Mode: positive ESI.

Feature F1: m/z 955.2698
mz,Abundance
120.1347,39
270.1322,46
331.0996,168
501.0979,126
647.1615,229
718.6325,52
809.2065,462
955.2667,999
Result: Ion C40H52NaO25+, likely [M+Na]+ of C40H52O25; structure open. Class: Flavonoids. Observed at 3.7 min.
Assigned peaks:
- 331.0996 C12H20NaO9+
- 501.0979 C31H17O7+
- 955.2667 C40H52NaO25+ (precursor)

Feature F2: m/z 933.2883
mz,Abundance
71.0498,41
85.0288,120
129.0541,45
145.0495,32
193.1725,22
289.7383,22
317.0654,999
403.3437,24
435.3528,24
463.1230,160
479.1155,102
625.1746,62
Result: Ion C40H53O25+, likely [M+H]+ of C40H52O25; structure open. Class: Flavonoids. Observed at 3.7 min.
Structure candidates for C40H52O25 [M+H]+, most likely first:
- COc1cc(-c2oc3cc(OC4OC(CO)C(O)C(O)C4O)cc(O)c3c(=O)c2OC2OC(COC3OC(C)C(O)C(O)C3O)C(O)C(O)C2OC2OC(C)C(O)C(O)C2O)ccc1O, p=18%
- other, p=82%
Assigned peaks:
- 71.0498 C4H7O+
- 85.0288 C4H5O2+
- 129.0541 C6H9O3+
- 317.0654 C16H13O7+
- 463.1230 C22H23O11+
- 479.1155 C29H19O7+
- 625.1746 C28H33O16+

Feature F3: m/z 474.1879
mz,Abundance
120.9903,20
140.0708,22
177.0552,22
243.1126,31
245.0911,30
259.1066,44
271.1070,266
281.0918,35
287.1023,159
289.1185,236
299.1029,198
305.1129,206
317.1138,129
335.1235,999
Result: Formula candidates: C23H28N3O8+ (92% of fragment height). Observed at 3.7 min.

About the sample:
Sample origin: Cereus peruvianus
MS platform: Orbitrap Fusion
Study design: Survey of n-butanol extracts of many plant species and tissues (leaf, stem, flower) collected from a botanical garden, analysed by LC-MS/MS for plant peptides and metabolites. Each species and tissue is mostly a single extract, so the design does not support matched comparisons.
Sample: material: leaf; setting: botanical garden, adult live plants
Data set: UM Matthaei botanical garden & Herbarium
Keywords: Plant peptides
Accession: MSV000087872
